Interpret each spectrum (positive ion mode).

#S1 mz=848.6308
89.0595:100.00 = C4H9O2+
117.0909:6.51 = C6H13O2+
131.0702:7.21 = C6H11O3+
133.0858:90.38 = C6H13O3+
175.0966:6.18 = C8H15O4+
177.1122:22.69 = C8H17O4+
221.1388:6.96 = C10H21O5+
265.1653:3.08
283.1762:3.55
309.1916:3.70
353.2176:3.00
635.3857:29.32 = C28H59O15+
848.6301:13.88 = precursor
Assignment: Ion formula probably C42H90NO15+. Confidence 0.58. Retention 11.2 min.
Candidates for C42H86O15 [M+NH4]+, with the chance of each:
  CCCCCCCCCCCCCCOCCOCCOCCOCCOCCOCCOCCOCCOCCOCCOCCOCCOCCOCCO: 0.46
  other: 0.54

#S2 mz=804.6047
87.0438:17.03 = C4H7O2+
89.0594:100.00 = C4H9O2+
117.0909:3.75
131.0701:7.10 = C6H11O3+
133.0858:94.92 = C6H13O3+
175.0964:5.73 = C8H15O4+
177.1121:25.05 = C8H17O4+
221.1386:7.01 = C10H21O5+
265.1648:3.59
283.1758:4.24 = C12H27O7+
309.1913:3.97
415.2544:4.34 = C18H39O10+
591.3586:28.81 = C26H55O14+
804.6024:10.28 = precursor
Assignment: Ion formula probably C40H86NO14+. Class: Organooxygen compounds. Confidence 0.50. Retention 11.2 min.
Candidates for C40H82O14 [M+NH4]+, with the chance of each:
  CCCCCCCCCCCCCCOCCOCCOCCOCCOCCOCCOCCOCCOCCOCCOCCOCCOCCO: 0.42
  other: 0.58

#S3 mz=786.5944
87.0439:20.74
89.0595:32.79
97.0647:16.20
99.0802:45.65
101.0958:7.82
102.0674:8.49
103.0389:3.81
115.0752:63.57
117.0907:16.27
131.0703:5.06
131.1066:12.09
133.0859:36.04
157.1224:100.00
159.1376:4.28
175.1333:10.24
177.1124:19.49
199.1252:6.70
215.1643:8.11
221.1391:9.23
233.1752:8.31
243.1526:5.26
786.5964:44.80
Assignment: Low-mass fragments fit 157.1224 C9H17O2+, 133.0859 C6H13O3+, 131.1066 C7H15O2+, 131.0703 C6H11O3+, 115.0752 C6H11O2+, 99.0802 C6H11O+, 97.0647 C6H9O+, 89.0595 C4H9O2+, 87.0439 C4H7O2+. Formula: undetermined. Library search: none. Retention 11.2 min.

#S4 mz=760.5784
87.0439:16.92 = C4H7O2+
89.0596:100.00 = C4H9O2+
117.0909:3.30
131.0703:7.01 = C6H11O3+
133.0859:88.09 = C6H13O3+
175.0966:5.73 = C8H15O4+
177.1123:22.38 = C8H17O4+
221.1387:7.02 = C10H21O5+
265.1651:3.71
283.1756:3.61
309.1915:3.41
353.2176:3.17
371.2285:5.91 = C16H35O9+
547.3325:26.27 = C24H51O13+
760.5747:7.30 = precursor
Assignment: C38H82NO13+; most likely C38H78O13 as [M+NH4]+. No structure assigned. Confidence 0.81. Retention 11.2 min.
Candidates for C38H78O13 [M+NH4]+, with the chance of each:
  CCCCCCCCCCCCCCOCCOCCOCCOCCOCCOCCOCCOCCOCCOCCOCCOCCO: 0.36
  CCCCCCCCCCCCC(C)OCCOCCOCCOCCOCCOCCOCCOCCOCCOCCOCCOCCO (in silico): 0.03
  other: 0.61

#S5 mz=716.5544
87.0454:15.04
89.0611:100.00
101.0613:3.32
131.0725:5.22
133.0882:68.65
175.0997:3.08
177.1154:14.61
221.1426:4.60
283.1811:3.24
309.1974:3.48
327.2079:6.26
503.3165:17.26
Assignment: Ion formula probably C36H78NO12+. This scan alone may not settle the call. Retention 11.3 min.

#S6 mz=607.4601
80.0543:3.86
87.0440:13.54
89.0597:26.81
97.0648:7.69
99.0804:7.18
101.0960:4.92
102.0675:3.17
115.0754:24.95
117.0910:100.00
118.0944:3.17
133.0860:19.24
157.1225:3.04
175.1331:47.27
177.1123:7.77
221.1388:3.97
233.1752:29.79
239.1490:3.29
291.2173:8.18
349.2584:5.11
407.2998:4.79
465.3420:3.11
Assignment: Low-mass fragments fit 133.0860 C6H13O3+, 117.0910 C6H13O2+, 115.0754 C6H11O2+, 99.0804 C6H11O+, 97.0648 C6H9O+, 89.0597 C4H9O2+, 87.0440 C4H7O2+. Formula: undetermined. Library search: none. Retention 11.3 min.

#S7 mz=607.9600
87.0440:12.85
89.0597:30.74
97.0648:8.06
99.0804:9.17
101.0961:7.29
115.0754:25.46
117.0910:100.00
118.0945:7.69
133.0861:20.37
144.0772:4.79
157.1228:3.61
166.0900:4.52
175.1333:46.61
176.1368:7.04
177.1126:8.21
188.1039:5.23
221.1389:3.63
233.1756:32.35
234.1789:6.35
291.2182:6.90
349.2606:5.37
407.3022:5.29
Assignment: Low-mass fragments fit 133.0861 C6H13O3+, 117.0910 C6H13O2+, 115.0754 C6H11O2+, 101.0961 C6H13O+, 99.0804 C6H11O+, 97.0648 C6H9O+, 89.0597 C4H9O2+, 87.0440 C4H7O2+. Formula: undetermined. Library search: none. Retention 11.3 min.

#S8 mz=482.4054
81.0698:4.90 = C6H9+
87.0440:3.31
89.0597:100.00
97.0647:4.29 = C6H9O+
99.0804:8.33 = C6H11O+
115.0753:15.27 = C6H11O2+
117.0909:9.00 = C6H13O2+
133.0859:59.18
157.1223:18.55 = C9H17O2+
175.1329:3.93
177.1122:13.57
195.1228:5.59 = C8H19O5+
233.1751:3.95
239.1489:5.65 = C10H23O6+
283.1752:63.92 = C12H27O7+
Assignment: C25H56NO7+; most likely C25H52O7 as [M+NH4]+. No structure assigned. Class: Organooxygen compounds. Confidence 0.86. Retention 11.3 min.
Candidates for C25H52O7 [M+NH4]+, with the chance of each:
  CCCCCCCCCCCCCOCCOCCOCCOCCOCCOCCO: 0.27
  CCCCCCCCCCCC(C)OCCOCCOCCOCCOCCOCCO (in silico): 0.08
  other: 0.65

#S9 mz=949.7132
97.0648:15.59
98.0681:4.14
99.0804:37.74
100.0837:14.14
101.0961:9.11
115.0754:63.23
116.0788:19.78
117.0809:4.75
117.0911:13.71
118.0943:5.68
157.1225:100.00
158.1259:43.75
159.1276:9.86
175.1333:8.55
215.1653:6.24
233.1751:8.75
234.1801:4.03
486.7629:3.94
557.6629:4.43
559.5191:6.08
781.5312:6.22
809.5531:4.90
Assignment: Low-mass fragments fit 157.1225 C9H17O2+, 117.0911 C6H13O2+, 115.0754 C6H11O2+, 101.0961 C6H13O+, 99.0804 C6H11O+, 97.0648 C6H9O+. Formula: undetermined. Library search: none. Retention 11.3 min.

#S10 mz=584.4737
85.1013:4.35 = C6H13+
87.0442:7.97 = C4H7O2+
89.0598:100.00 = C4H9O2+
133.0862:57.91 = C6H13O3+
177.1126:16.92 = C8H17O4+
195.1231:5.12 = C8H19O5+
221.1389:3.11
283.1762:3.84
327.2023:3.07
371.2285:32.89 = C16H35O9+
Assignment: [M+NH4]+ of C30H62O9; a weak lead is CCCCCCCCCCCCCCOCCOCCOCCOCCOCCOCCOCCOCCO or something close to it. Confidence 0.59. Retention 11.3 min.
Candidates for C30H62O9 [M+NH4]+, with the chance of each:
  CCCCCCCCCCCCCCOCCOCCOCCOCCOCCOCCOCCOCCO: 0.59
  other: 0.41

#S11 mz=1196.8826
115.0752:31.98 = C6H11O2+
117.0908:100.00 = C6H13O2+
157.1222:5.95 = C9H17O2+
159.1379:3.98
175.1329:61.13 = C9H19O3+
233.1751:40.92 = C12H25O4+
291.2177:13.07 = C15H31O5+
349.2587:5.71 = C18H37O6+
407.3018:3.04
1196.8809:28.03 = precursor
Assignment: C60H126NO21+; most likely C60H122O21 as [M+NH4]+. No structure assigned. Class: Organooxygen compounds. Confidence 0.80. Retention 11.3 min.
Candidates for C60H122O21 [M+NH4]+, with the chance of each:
  CC(O)COC(C)COC(C)COC(C)COC(C)COC(C)COC(C)COC(C)COC(C)COC(C)COC(C)COC(C)COC(C)COC(C)COC(C)COC(C)COC(C)COC(C)COC(C)COC(C)CO: 0.48
  other: 0.52

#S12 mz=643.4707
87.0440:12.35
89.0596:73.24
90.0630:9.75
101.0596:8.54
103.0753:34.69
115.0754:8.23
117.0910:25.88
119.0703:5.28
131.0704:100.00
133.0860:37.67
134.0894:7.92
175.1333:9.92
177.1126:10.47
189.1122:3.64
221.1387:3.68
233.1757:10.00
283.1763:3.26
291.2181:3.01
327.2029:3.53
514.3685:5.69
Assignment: Low-mass fragments fit 133.0860 C6H13O3+, 131.0704 C6H11O3+, 119.0703 C5H11O3+, 117.0910 C6H13O2+, 115.0754 C6H11O2+, 103.0753 C5H11O2+, 101.0596 C5H9O2+, 89.0596 C4H9O2+, 87.0440 C4H7O2+. Formula: undetermined. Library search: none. Retention 11.3 min.

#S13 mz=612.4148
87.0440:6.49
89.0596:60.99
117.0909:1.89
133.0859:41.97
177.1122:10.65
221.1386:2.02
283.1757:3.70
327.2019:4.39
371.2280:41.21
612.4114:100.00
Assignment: Low-mass fragments fit 133.0859 C6H13O3+, 89.0596 C4H9O2+, 87.0440 C4H7O2+. Formula: undetermined. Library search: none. Retention 11.3 min.

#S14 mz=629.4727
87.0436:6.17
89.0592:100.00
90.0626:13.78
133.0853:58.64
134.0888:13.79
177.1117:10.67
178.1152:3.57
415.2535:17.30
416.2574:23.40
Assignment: Low-mass fragments fit 89.0592 C4H9O2+, 87.0436 C4H7O2+. Formula: undetermined. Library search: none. Retention 11.3 min.

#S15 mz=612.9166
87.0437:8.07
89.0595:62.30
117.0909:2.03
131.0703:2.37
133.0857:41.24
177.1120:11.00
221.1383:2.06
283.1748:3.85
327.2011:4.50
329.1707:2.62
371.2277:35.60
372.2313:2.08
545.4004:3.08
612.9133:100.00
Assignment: Low-mass fragments fit 133.0857 C6H13O3+, 89.0595 C4H9O2+, 87.0437 C4H7O2+. Formula: undetermined. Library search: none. Retention 11.3 min.

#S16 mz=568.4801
87.0439:9.32 = C4H7O2+
89.0596:100.00
133.0858:76.86
177.1121:15.89
221.1387:3.45
239.1491:6.99 = C10H23O6+
283.1752:7.34 = C12H27O7+
327.2013:95.46 = C14H31O8+
568.4781:16.93 = precursor
Assignment: [M+NH4]+ of C30H62O8; a weak lead is CCCCCCCCCCCCCCCCOCCOCCOCCOCCOCCOCCOCCO or something close to it. Class: Organooxygen compounds. Confidence 0.66. Retention 11.4 min.
Candidates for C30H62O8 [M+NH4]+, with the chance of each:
  CCCCCCCCCCCCCCCCOCCOCCOCCOCCOCCOCCOCCO: 0.66
  other: 0.34

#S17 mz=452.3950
89.0597:100.00
133.0859:61.77
151.0965:5.75 = C6H15O4+
177.1123:8.00
195.1228:6.45 = C8H19O5+
239.1491:74.76 = C10H23O6+
Assignment: Likely CCCCCCCCCCCCCCOCCOCCOCCOCCOCCO or a close isomer (C24H50O6, [M+NH4]+). Class: Organooxygen compounds. Confidence 0.75. Retention 11.4 min.
Candidates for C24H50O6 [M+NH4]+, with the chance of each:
  CCCCCCCCCCCCCCOCCOCCOCCOCCOCCO: 0.75
  other: 0.25

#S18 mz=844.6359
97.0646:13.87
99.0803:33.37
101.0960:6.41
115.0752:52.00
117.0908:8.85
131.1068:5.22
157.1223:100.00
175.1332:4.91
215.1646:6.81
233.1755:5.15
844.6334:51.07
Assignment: Low-mass fragments fit 157.1223 C9H17O2+, 131.1068 C7H15O2+, 117.0908 C6H13O2+, 115.0752 C6H11O2+, 101.0960 C6H13O+, 99.0803 C6H11O+, 97.0646 C6H9O+. Formula: undetermined. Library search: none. Retention 11.4 min.

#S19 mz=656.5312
80.0543:6.15
85.1011:6.14 = C6H13+
87.0440:17.09 = C4H7O2+
89.0596:100.00
102.0675:5.57
115.0754:4.25 = C6H11O2+
117.0910:9.11 = C6H13O2+
131.0704:3.66
133.0860:69.34
144.0770:5.71
166.0901:5.41
177.1125:24.26
188.1035:8.75
210.1169:4.93
221.1389:8.27
232.1301:8.30
283.1761:6.71 = C12H27O7+
327.2029:3.62
371.2294:3.15
415.2563:22.19
488.3005:3.09
656.5349:12.42 = precursor
Assignment: C34H74NO10+; most likely C34H70O10 as [M+NH4]+. No structure assigned. Confidence 0.78. Retention 11.4 min.
Candidates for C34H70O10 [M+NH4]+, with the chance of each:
  CCCCCCCCCCCCCCCCOCCOCCOCCOCCOCCOCCOCCOCCOCCO: 0.35
  other: 0.65

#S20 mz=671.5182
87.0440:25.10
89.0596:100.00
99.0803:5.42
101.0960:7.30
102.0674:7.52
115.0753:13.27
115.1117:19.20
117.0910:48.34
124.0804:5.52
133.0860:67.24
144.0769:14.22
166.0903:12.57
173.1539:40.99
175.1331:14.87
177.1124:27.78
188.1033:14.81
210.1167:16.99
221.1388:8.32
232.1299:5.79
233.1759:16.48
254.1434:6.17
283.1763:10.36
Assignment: Low-mass fragments fit 173.1539 C10H21O2+, 144.0769 C5H10N3O2+, 133.0860 C6H13O3+, 117.0910 C6H13O2+, 115.1117 C7H15O+, 115.0753 C6H11O2+, 101.0960 C6H13O+, 99.0803 C6H11O+, 89.0596 C4H9O2+, 87.0440 C4H7O2+. Formula: undetermined. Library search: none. Retention 11.4 min.

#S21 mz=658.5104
87.0440:10.42 = C4H7O2+
89.0596:100.00 = C4H9O2+
103.0752:3.46
117.0910:3.16
133.0859:66.46 = C6H13O3+
177.1122:14.62 = C8H17O4+
221.1387:3.45
459.2798:28.98 = C20H43O11+
Assignment: C33H72NO11+; most likely C33H68O11 as [M+NH4]+. No structure assigned. Class: Organooxygen compounds. Confidence 0.78. Retention 11.4 min.
Candidates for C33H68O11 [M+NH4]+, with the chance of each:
  C13-Alcohol-10-ethoxylate, CCCCCCCCCCCCCOCCOCCOCCOCCOCCOCCOCCOCCOCCOCCO: 0.23
  CCCCCCCCCCCC(C)OCCOCCOCCOCCOCCOCCOCCOCCOCCOCCO: 0.20
  CC(C)CCCCCCCCCCOCCOCCOCCOCCOCCOCCOCCOCCOCCOCCO: 0.05
  other: 0.52

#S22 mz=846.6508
89.0596:79.00 = C4H9O2+
97.0648:8.20 = C6H9O+
99.0803:7.33 = C6H11O+
101.0960:5.75 = C6H13O+
103.0389:33.37 = C4H7O3+
115.0752:27.81 = C6H11O2+
117.0909:100.00 = C6H13O2+
131.0703:8.40 = C6H11O3+
133.0859:74.27 = C6H13O3+
147.0652:4.72 = C6H11O4+
157.1222:4.41 = C9H17O2+
173.1172:3.91
173.1534:7.12 = C10H21O2+
174.1571:3.70
175.0961:4.61 = C8H15O4+
175.1329:50.68 = C9H19O3+
177.1122:20.30 = C8H17O4+
221.1382:4.23 = C10H21O5+
233.1749:32.93 = C12H25O4+
291.2166:9.95 = C15H31O5+
309.1902:3.90
635.3831:23.07
Assignment: Ion formula probably C43H92NO14+. Confidence 0.69. Retention 11.4 min.
Candidates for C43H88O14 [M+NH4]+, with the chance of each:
  CCCCCCCCCCCCCCCCCOCCOCCOCCOCCOCCOCCOCCOCCOCCOCCOCCOCCOCCO: 0.38
  other: 0.62

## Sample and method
Species: Burkholderia
Mass spectrometer: Orbitrap ID-X
Method: Orbitrap ID-X LC-MS/MS
Extract: XAD resin
Medium: 2S4G
Dataset: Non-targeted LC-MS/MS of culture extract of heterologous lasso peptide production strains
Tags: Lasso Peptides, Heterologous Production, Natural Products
